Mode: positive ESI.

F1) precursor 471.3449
strong (>30%): 215.105 [C12H16NaO2+] 471.345 [C28H48NaO4+ precursor]
medium (5-30%): 97.065 [C6H9O+] 125.060 [C7H9O2+] 143.071 [C7H11O3+]
weak (<5%): 69.070 [C5H9+] 71.086 [C5H11+] 81.070 [C6H9+] 109.101 [C8H13+] 153.091 [C9H13O2+]
Which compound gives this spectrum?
Best ion formula, uncertain: C28H48NaO4+. Another ion of the same compound would help confirm this. Retention 6.2 min.

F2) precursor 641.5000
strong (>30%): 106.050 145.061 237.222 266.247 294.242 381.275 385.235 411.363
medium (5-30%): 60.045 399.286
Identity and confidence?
Small ions: 145.061 C5H9N2O3+, 106.050 C3H8NO3+, 60.045 C2H6NO+. Ranked ion formulas (unconfirmed): C38H65N4O4+ (96% of fragment height). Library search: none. Retention 6.7 min.

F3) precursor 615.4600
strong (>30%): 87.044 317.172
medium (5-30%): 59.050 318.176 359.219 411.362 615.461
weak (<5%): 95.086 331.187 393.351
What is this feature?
Small ions: 87.044 C4H7O2+, 59.050 C3H7O+. Ranked ion formulas (unconfirmed): C36H64NaO6+ (91% of fragment height). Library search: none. Retention 6.7 min.

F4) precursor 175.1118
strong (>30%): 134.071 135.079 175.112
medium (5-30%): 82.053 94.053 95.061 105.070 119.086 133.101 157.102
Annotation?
The ion is C12H15O+. Retention 6.0 min.

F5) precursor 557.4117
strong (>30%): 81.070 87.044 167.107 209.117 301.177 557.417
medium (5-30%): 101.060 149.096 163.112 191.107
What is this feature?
Small ions: 163.112 C11H15O+, 149.096 C10H13O+, 87.044 C4H7O2+, 81.070 C6H9+. Formula: undetermined. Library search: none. Retention 6.3 min.

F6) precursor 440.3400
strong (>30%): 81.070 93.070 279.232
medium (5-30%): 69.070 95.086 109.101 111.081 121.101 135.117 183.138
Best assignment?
Small ions: 109.101 C8H13+, 95.086 C7H11+, 93.070 C7H9+, 81.070 C6H9+, 69.070 C5H9+. Formula: undetermined. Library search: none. Retention 5.6 min.

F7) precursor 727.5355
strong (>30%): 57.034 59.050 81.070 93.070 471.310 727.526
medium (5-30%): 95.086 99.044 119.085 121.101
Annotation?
Small ions: 119.085 C9H11+, 95.086 C7H11+, 93.070 C7H9+, 81.070 C6H9+, 59.050 C3H7O+, 57.034 C3H5O+. Formula: undetermined. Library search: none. Retention 6.6 min.

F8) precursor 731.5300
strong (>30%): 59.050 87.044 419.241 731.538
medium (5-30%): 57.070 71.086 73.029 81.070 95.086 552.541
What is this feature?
Small ions: 95.086 C7H11+, 87.044 C4H7O2+, 81.070 C6H9+, 73.029 C3H5O2+, 71.086 C5H11+, 59.050 C3H7O+, 57.070 C4H9+. Formula: undetermined. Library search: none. Retention 6.6 min.

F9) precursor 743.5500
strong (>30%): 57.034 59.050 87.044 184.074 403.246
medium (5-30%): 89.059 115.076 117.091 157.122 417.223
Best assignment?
Small ions: 117.091 C6H13O2+, 115.076 C6H11O2+, 89.059 C4H9O2+, 87.044 C4H7O2+, 59.050 C3H7O+, 57.034 C3H5O+. Formula: undetermined. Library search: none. Retention 7.5 min.

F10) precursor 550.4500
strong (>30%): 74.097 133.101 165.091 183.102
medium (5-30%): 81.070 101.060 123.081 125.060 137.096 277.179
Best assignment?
Small ions: 81.070 C6H9+, 74.097 C4H12N+. Ranked ion formulas (unconfirmed): C30H64NO5S+ (100% of fragment height). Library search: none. Retention 6.5 min.

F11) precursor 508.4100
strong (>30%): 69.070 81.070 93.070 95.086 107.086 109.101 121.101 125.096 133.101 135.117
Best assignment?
Small ions: 109.101 C8H13+, 107.086 C8H11+, 95.086 C7H11+, 93.070 C7H9+, 81.070 C6H9+, 69.070 C5H9+. Ranked ion formulas (unconfirmed): C29H54N3O4+ (100% of fragment height). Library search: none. Retention 5.6 min.

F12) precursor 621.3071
strong (>30%): 561.287 [C35H37N4O3+] 621.308 [C37H41N4O5+ precursor]
medium (5-30%): 81.070 [C6H9+] 93.070 [C7H9+] 95.086 [C7H11+] 107.086 [C8H11+] 133.101 461.234
weak (<5%): 105.070 [C8H9+] 533.249 [C37H31N3O+•]
Identity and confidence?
C37H41N4O5+; most likely C37H40N4O5 as [M+H]+. No structure assigned. This scan alone may not settle the call. Retention 6.0 min.

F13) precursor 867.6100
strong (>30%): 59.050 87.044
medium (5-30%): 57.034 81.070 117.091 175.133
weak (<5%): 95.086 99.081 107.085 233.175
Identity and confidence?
Small ions: 117.091 C6H13O2+, 87.044 C4H7O2+, 81.070 C6H9+, 59.050 C3H7O+, 57.034 C3H5O+. Formula: undetermined. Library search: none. Retention 7.3 min.

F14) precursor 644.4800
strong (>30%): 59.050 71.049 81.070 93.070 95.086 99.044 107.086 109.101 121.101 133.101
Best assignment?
Best ion formula, uncertain: C36H67O9+. What was isolated is the M+1 isotope of that ion. Retention 6.1 min.

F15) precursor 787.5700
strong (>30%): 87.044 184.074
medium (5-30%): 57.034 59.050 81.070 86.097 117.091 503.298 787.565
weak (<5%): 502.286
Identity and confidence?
Small ions: 117.091 C6H13O2+, 87.044 C4H7O2+, 86.097 C5H12N+, 81.070 C6H9+, 59.050 C3H7O+, 57.034 C3H5O+. Formula: undetermined. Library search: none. Retention 6.6 min.

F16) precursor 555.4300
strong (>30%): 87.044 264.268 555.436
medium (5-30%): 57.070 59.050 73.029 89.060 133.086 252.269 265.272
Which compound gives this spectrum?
Best ion formula, uncertain: C28H60NO9+. What was isolated is the M+1 isotope of that ion. Retention 7.4 min.

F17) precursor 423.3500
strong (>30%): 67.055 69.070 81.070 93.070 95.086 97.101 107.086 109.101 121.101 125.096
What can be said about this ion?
Small ions: 109.101 C8H13+, 107.086 C8H11+, 97.101 C7H13+, 95.086 C7H11+, 93.070 C7H9+, 81.070 C6H9+, 69.070 C5H9+, 67.055 C5H7+. Formula: undetermined. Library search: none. Retention 5.6 min.

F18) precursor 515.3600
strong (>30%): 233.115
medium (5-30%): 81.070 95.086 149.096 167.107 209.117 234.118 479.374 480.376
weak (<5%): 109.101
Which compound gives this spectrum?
Small ions: 149.096 C10H13O+, 95.086 C7H11+, 81.070 C6H9+. Formula: undetermined. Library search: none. Retention 6.0 min.

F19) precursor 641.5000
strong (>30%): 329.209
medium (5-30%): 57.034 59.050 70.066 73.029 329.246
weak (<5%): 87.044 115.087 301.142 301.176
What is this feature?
Small ions: 73.029 C3H5O2+, 70.066 C4H8N+, 59.050 C3H7O+, 57.034 C3H5O+. Ranked ion formulas (unconfirmed): C38H65N4O4+ (93% of fragment height). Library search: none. Retention 7.7 min.

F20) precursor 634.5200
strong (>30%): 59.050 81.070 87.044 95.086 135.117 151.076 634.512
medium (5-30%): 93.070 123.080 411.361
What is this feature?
Ranked ion formulas (unconfirmed): C42H68NO3+ (92% of fragment height). Assuming C42H68NO3+: fragment formulas: 411.361 C29H47O+, 151.076 C9H11O2+, 95.086 C7H11+, 93.070 C7H9+, 87.044 C4H7O2+, 81.070 C6H9+, 59.050 C3H7O+. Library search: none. Retention 7.0 min.

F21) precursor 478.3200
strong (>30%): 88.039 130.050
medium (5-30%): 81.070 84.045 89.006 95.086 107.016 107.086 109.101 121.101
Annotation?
Ranked ion formulas (unconfirmed): C24H48NO6S+ (100% of fragment height). Assuming C24H48NO6S+: peaks explained: 130.050 C5H8NO3+, 109.101 C8H13+, 107.086 C8H11+, 107.016 C3H7O2S+, 95.086 C7H11+, 89.006 C3H5OS+, 88.039 C3H6NO2+, 84.045 C4H6NO+, 81.070 C6H9+. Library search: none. Retention 5.5 min.

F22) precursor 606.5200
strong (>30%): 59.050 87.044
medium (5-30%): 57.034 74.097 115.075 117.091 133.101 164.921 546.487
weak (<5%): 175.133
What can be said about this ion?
Small ions: 117.091 C6H13O2+, 87.044 C4H7O2+, 74.097 C4H12N+, 59.050 C3H7O+, 57.034 C3H5O+. Ranked ion formulas (unconfirmed): C36H68N3O4+ (86% of fragment height). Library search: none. Retention 7.6 min.

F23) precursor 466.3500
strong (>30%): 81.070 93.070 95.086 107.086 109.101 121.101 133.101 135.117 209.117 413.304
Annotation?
Small ions: 109.101 C8H13+, 107.086 C8H11+, 95.086 C7H11+, 93.070 C7H9+, 81.070 C6H9+. Formula: undetermined. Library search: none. Retention 5.6 min.

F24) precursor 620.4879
strong (>30%): 109.101 [C8H13+] 126.055 [C6H8NO2+] 133.101 138.055 [C7H8NO2+] 165.091 [C10H13O2+] 183.102 [C10H15O3+] 195.102 [C11H15O3+] 204.087 [C8H14NO5+] 277.179 [C17H25O3+] 295.190 [C17H27O4+]
What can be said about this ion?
Best ion formula, uncertain: C37H66NO6+. Retention 6.3 min.

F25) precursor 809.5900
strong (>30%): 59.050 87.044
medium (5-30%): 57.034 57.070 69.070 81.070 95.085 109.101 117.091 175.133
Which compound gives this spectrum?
Best ion formula, uncertain: C44H84NNaO8P+. What was isolated is the M+1 isotope of that ion. Retention 7.5 min.

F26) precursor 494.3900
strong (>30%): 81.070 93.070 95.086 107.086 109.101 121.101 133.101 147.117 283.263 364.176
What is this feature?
Small ions: 109.101 C8H13+, 107.086 C8H11+, 95.086 C7H11+, 93.070 C7H9+, 81.070 C6H9+. Formula: undetermined. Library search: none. Retention 5.8 min.

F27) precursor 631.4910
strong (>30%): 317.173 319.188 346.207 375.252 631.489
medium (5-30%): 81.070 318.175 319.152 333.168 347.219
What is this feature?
Small ions: 81.070 C6H9+. Formula: undetermined. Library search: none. Retention 6.6 min.

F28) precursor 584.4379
strong (>30%): 81.070 [C6H9+] 93.070 [C7H9+] 95.086 [C7H11+] 119.086 [C9H11+] 145.101 [C11H13+] 151.076 [C9H11O2+] 153.091 [C9H13O2+] 183.102 [C10H15O3+] 409.332 566.551
Identity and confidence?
Best ion formula, uncertain: C29H62NO10+. The call may need more than this one scan. Retention 5.9 min.

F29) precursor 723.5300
strong (>30%): 59.050 [C3H7O+] 87.044 [C4H7O2+] 723.539
medium (5-30%): 57.034 [C3H5O+] 117.091 [C6H13O2+] 411.364
weak (<5%): 99.044 [C5H7O2+] 99.081 [C6H11O+] 115.075 [C6H11O2+] 175.134 [C9H19O3+]
What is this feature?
Best ion formula, uncertain: C40H77NaO7P+. Another ion of the same compound would help confirm this. Retention 7.5 min.

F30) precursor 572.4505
strong (>30%): 81.070 [C6H9+] 93.070 [C7H9+] 95.049 [C6H7O+] 95.086 [C7H11+] 99.044 [C5H7O2+] 109.065 [C7H9O+] 125.096 153.091 [C9H13O2+] 227.128 [C12H19O4+] 317.172
What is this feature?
C32H62NO7+; most likely C32H58O7 as [M+NH4]+. No structure assigned. Retention 6.0 min.

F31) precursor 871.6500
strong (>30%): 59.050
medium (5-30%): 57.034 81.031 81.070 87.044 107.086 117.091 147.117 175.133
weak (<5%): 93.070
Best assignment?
Small ions: 107.086 C8H11+, 87.044 C4H7O2+, 81.070 C6H9+, 59.050 C3H7O+, 57.034 C3H5O+. Formula: undetermined. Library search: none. Retention 7.2 min.

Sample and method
Organism: Homo sapiens
Instrument: Q Exactive
This injection: clinical group: healthy; method: C18 positive ESI, Q Exactive; material: feces; extract: ethanol-water (9:1)
Study: Amerindians UrbanizationGradient
Tags: feces, urine, skin, urban
Accession: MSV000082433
